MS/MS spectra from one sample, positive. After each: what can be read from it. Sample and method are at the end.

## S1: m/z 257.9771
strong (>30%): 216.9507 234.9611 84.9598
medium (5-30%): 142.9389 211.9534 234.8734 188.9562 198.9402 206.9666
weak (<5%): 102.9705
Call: Reads as inorganic or metal-containing ion.

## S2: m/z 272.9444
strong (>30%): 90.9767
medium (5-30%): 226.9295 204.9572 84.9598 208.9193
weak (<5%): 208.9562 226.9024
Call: Reads as inorganic or metal-containing ion.

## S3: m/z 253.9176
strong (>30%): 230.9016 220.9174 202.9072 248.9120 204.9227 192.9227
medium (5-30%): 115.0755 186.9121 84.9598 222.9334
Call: Reads as inorganic or metal-containing ion.

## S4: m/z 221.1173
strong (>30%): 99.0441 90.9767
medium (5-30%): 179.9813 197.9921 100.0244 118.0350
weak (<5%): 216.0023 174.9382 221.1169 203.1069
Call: Likely formula C13H16O3 ([M+H]+, ion C13H17O3+). Some main peaks are unassigned, so the spectrum may be mixed.

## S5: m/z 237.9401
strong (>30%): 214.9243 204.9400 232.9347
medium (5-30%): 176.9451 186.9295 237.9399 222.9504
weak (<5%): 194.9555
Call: Reads as inorganic or metal-containing ion.

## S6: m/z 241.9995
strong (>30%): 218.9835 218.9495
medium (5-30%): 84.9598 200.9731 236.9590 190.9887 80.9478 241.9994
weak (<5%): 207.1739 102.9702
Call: Reads as inorganic or metal-containing ion.

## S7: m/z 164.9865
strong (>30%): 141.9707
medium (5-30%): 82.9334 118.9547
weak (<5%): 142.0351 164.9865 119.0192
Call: Reads as inorganic or metal-containing ion.

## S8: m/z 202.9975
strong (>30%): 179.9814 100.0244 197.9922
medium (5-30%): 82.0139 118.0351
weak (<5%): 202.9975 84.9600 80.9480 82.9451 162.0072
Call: Likely magnesium adduct ion: MgC4H7N2O4S+.

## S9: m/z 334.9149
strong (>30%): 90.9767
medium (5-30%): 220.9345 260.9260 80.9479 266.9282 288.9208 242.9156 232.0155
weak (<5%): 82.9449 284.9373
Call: Reads as inorganic or metal-containing ion.

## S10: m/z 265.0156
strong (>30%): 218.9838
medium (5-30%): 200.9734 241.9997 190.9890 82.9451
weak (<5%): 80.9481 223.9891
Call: Reads as metal adduct ion.

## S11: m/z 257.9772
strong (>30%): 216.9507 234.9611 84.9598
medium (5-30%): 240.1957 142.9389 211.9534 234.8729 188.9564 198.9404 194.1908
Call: Reads as inorganic or metal-containing ion.

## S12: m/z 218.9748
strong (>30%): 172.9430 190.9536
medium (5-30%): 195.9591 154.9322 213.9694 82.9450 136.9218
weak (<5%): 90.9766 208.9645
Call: Reads as inorganic or metal-containing ion.

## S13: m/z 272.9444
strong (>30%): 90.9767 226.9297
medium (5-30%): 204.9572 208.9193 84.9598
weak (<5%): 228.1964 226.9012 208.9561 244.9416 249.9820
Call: Reads as inorganic or metal-containing ion.

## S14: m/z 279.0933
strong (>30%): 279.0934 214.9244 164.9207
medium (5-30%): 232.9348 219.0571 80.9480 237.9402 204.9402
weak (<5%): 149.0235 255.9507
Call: The ion is C18H16OP+. This scan alone may not settle the call. Some main peaks are unassigned, so the spectrum may be mixed.

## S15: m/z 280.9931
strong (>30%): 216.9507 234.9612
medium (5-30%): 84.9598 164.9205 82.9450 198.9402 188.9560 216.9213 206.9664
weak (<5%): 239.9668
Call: Reads as inorganic or metal-containing ion.

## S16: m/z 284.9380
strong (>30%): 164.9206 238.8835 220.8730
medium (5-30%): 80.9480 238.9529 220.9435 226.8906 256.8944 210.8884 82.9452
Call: Reads as inorganic or metal-containing ion.

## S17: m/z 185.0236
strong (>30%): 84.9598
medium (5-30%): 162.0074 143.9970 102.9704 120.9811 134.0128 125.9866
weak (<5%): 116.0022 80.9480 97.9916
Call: Likely calcium adduct ion: CaC5H9N2O3+.

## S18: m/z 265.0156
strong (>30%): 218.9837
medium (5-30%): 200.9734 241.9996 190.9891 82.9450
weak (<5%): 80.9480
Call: Reads as metal adduct ion.

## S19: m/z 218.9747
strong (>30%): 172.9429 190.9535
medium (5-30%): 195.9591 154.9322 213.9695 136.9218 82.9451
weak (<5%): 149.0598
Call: Reads as inorganic or metal-containing ion.

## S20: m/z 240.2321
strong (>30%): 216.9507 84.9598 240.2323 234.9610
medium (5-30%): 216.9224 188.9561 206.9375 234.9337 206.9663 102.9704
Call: Best ion formula, uncertain: C15H30NO+. This spectrum alone may not be enough to confirm it. Some main peaks are unassigned, so the spectrum may be mixed.

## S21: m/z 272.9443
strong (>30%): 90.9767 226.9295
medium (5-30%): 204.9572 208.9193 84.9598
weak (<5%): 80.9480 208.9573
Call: Reads as inorganic or metal-containing ion.

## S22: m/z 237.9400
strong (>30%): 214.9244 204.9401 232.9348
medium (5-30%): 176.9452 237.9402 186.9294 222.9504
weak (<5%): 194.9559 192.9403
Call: Reads as inorganic or metal-containing ion.

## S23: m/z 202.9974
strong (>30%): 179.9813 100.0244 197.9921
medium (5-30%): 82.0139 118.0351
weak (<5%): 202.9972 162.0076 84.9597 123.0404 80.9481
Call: Likely magnesium adduct ion: MgC4H7N2O4S+.

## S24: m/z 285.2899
strong (>30%): 240.2322 [C15H30NO+] 285.2901 [C17H37N2O+ precursor]
medium (5-30%): 164.9206 238.8836 220.8731
weak (<5%): 80.9479 267.1957 220.9420 226.8911 238.9531
Call: Tentatively N-[3-(Dimethylamino)propyl]dodecanamide, CCCCCCCCCCCC(=O)NCCCN(C)C or a related isomer (C17H36N2O, [M+H]+).
Chance of each structure for C17H36N2O [M+H]+: 0.58 N-[3-(Dimethylamino)propyl]dodecanamide, CCCCCCCCCCCC(=O)NCCCN(C)C | 0.42 something else

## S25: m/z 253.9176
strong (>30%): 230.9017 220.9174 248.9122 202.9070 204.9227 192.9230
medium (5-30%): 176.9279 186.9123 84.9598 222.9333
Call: Reads as inorganic or metal-containing ion.

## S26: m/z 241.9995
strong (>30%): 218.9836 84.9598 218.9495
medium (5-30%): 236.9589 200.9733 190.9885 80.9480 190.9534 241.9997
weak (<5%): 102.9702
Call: Reads as inorganic or metal-containing ion.

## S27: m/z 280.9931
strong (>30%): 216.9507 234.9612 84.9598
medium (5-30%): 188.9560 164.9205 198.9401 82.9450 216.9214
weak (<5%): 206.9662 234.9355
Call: Reads as inorganic or metal-containing ion.

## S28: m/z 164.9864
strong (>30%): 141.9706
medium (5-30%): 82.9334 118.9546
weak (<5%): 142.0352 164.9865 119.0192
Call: Reads as inorganic or metal-containing ion.

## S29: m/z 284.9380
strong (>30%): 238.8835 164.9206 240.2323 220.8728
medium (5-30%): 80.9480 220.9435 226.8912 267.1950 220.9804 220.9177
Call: Reads as inorganic or metal-containing ion.

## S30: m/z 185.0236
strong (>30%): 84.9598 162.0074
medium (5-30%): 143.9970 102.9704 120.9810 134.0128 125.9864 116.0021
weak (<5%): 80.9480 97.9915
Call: Likely calcium adduct ion: CaC5H9N2O3+.

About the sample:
Acquired on: Q Exactive
Preparation in this study: Sponge extracts analyzed on a Q Exactive in positive ESI mode, with or without post-column metal infusion.
Method: positive mode, V/Ca/Mg infusion
Material: sponge extract
Data set: 06102022 QE pos-mode
